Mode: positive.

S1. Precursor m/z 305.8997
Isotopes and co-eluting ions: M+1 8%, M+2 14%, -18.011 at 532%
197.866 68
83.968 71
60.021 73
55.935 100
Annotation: Likely inorganic or metal-containing ion. Retention 4.4 min. CE 57.

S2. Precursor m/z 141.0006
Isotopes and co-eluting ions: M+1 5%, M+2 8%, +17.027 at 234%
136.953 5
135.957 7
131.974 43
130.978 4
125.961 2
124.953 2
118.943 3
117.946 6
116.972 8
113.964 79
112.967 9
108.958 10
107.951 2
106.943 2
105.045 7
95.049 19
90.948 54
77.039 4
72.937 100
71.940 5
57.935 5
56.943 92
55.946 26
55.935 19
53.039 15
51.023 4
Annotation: Likely inorganic or metal-containing ion. Retention 4.4 min. CE 57.

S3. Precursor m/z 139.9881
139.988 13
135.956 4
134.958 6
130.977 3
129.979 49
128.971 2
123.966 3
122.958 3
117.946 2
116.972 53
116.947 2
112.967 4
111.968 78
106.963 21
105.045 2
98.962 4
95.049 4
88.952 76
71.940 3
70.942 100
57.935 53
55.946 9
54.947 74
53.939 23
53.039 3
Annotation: Likely inorganic or metal-containing ion. The spectrum may be mixed. Retention 4.4 min. CE 57.

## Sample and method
Species named by the depositors: Eggerthella lenta
MS platform: Thermo Q Exactive HF hybrid Orbitrap
Sample metadata: time point: TP3; arg group: HR; material: Bacterial culture supernatant
Study: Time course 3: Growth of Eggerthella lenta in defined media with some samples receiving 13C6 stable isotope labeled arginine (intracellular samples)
